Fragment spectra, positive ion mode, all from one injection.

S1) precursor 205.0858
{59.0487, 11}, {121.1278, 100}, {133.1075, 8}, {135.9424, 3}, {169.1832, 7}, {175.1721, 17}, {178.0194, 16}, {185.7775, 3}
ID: Composition C12H13O3+; not identified further. A better scan would help confirm this. Much of the strong signal is not assigned to this ion. tR 1069 s.

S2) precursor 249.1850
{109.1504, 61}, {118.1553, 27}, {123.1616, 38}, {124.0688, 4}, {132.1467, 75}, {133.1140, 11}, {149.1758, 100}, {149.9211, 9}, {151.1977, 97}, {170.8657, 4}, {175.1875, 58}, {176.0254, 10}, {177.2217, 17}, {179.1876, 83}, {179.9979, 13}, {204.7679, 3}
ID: Composition C16H25O2+; not identified further. A better scan would help confirm this. Much of the strong signal is not assigned to this ion. tR 1072 s.

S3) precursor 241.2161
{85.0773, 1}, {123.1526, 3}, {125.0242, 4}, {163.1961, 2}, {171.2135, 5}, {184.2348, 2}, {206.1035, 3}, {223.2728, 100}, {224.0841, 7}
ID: Likely formula C15H28O2 ([M+H]+, ion C15H29O2+). Much of the strong signal is not assigned to this ion. tR 1075 s.

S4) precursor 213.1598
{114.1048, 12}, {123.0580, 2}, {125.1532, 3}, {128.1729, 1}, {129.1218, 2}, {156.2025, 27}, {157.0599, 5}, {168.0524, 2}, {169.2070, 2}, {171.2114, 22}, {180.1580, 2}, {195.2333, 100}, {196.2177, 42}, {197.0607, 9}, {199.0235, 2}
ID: Composition C11H21N2O2+; not identified further. A better scan would help confirm this. Much of the strong signal is not assigned to this ion. tR 1095 s.

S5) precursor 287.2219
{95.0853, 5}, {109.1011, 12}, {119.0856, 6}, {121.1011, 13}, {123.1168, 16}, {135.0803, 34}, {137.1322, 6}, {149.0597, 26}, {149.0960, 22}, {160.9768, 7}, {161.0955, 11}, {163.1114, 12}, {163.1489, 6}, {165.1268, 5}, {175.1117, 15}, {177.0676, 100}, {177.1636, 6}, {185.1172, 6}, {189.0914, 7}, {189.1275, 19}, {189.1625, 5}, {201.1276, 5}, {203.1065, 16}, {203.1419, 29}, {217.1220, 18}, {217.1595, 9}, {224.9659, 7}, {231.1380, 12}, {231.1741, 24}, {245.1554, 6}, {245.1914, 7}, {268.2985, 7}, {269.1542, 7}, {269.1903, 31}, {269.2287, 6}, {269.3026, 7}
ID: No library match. Formula: undetermined. Fragments with one fitting formula: 137.1322 C10H17+, 123.1168 C9H15+, 109.1011 C8H13+, 95.0853 C7H11+. tR 1106 s.

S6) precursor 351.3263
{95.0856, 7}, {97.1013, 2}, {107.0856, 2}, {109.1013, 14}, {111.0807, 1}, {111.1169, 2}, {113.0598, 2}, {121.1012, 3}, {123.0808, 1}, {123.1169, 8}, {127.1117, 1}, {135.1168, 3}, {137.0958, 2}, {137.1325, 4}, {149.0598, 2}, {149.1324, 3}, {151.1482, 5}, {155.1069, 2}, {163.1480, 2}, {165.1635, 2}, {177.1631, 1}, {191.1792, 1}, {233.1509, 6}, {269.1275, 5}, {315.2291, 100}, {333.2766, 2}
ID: Best ion formula, uncertain: C23H43O2+. A better scan would help confirm this. tR 1107 s.

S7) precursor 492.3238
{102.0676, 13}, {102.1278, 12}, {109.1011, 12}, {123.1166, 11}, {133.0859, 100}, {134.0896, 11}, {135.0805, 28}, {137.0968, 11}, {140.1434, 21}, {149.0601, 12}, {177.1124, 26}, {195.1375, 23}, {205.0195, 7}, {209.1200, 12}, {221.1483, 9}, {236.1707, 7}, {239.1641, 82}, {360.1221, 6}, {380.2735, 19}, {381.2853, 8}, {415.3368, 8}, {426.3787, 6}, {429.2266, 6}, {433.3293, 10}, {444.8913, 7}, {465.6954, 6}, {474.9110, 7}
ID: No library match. Formula: undetermined. Fragments with one fitting formula: 140.1434 C9H18N+, 137.0968 C9H13O+, 123.1166 C9H15+, 109.1011 C8H13+, 102.1278 C6H16N+. tR 1112 s.

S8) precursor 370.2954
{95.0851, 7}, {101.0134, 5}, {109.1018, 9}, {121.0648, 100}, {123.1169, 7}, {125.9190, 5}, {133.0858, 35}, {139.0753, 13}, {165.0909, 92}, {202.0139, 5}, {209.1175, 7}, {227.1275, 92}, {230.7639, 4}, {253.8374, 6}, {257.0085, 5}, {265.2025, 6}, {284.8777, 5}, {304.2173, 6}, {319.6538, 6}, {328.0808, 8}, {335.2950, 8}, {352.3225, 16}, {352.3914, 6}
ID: Likely formula C21H36O4 ([M+NH4]+, ion C21H40NO4+). Confidence 0.85. tR 1118 s.
Peak assignments: 227.1275 = C12H19O4+ | 165.0909 = C10H13O2+ | 139.0753 = C8H11O2+ | 123.1169 = C9H15+ | 121.0648 = C8H9O+ | 109.1018 = C8H13+ | 95.0851 = C7H11+

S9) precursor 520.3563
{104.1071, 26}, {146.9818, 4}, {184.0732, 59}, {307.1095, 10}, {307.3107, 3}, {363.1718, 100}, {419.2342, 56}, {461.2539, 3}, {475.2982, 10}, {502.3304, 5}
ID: Best ion formula, uncertain: C30H51NO4P+. Confidence 0.75. tR 1123 s.
Peak assignments: 475.2982 = C28H44O4P+ (loss of C2H7N) | 419.2342 = C24H36O4P+ | 363.1718 = C20H28O4P+ | 307.1095 = C16H20O4P+ | 184.0732 = C5H15NO4P+

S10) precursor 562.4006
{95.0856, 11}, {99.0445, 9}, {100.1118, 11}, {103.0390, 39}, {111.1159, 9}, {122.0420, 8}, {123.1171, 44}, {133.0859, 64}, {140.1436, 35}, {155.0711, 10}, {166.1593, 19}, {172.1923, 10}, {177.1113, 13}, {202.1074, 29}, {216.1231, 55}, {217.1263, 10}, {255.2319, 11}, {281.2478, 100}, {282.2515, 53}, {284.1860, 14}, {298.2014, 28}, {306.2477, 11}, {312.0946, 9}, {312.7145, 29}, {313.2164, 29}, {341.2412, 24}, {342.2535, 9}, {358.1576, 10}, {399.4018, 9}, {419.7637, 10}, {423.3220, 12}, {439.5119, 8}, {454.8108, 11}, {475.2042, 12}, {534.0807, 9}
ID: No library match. Formula: undetermined. Fragments with one fitting formula: 166.1593 C11H20N+, 155.0711 C8H11O3+, 140.1436 C9H18N+, 123.1171 C9H15+, 111.1159 C8H15+, 103.0390 C4H7O3+, 100.1118 C6H14N+, 95.0856 C7H11+. tR 1130 s.

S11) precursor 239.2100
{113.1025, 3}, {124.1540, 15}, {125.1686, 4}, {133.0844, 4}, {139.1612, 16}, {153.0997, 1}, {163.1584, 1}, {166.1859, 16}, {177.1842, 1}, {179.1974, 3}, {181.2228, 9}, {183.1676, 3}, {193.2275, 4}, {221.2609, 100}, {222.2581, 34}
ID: Composition C14H27N2O+; not identified further. A better scan would help confirm this. Much of the strong signal is not assigned to this ion. tR 1133 s.

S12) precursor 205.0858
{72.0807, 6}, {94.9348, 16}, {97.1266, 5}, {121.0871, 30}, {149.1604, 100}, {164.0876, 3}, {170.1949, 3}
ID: Composition C12H13O3+; not identified further. A better scan would help confirm this. Much of the strong signal is not assigned to this ion. tR 1134 s.

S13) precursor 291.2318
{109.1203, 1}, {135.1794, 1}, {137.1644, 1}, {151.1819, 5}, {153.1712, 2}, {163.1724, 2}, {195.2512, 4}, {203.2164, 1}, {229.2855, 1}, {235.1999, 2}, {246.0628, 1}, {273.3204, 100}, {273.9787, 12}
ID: Composition C19H31O2+; not identified further. A better scan would help confirm this. Much of the strong signal is not assigned to this ion. tR 1135 s.

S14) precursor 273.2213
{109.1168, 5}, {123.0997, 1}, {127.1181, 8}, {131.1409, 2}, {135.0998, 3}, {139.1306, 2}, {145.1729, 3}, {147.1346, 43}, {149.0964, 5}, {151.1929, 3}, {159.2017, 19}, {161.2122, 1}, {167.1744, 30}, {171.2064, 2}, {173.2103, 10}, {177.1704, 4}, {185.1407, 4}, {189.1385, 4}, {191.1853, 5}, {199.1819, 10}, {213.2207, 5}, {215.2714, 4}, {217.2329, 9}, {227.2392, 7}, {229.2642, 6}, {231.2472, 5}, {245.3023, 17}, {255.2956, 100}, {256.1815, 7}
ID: Composition C19H29O+; not identified further. A better scan would help confirm this. Much of the strong signal is not assigned to this ion. tR 1136 s.

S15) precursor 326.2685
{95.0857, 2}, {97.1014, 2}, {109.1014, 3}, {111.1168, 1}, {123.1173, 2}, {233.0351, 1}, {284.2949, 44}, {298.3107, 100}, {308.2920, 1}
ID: Best ion formula, uncertain: C19H36NO3+. A better scan would help confirm this. Much of the strong signal is not assigned to this ion. tR 1144 s.

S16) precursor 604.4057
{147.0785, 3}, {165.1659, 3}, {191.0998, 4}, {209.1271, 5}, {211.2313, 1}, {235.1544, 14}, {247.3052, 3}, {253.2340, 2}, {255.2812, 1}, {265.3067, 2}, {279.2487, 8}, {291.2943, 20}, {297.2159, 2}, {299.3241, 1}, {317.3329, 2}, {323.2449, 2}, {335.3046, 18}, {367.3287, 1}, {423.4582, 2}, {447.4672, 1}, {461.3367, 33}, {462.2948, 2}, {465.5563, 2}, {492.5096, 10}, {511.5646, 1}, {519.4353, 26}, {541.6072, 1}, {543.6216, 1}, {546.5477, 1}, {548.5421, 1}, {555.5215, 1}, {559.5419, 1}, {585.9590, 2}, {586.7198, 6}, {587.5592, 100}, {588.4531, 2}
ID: Best ion formula, uncertain: C31H58NO10+. A better scan would help confirm this. Much of the strong signal is not assigned to this ion. tR 1145 s.

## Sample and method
Organism or sample type: Homo sapiens
MS platform: LTQ Orbitrap Velos
Method: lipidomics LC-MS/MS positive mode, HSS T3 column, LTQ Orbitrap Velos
Time: 36 h
Material: primary human airway epithelial cells
Treatment: icMERS-CoV infection
Data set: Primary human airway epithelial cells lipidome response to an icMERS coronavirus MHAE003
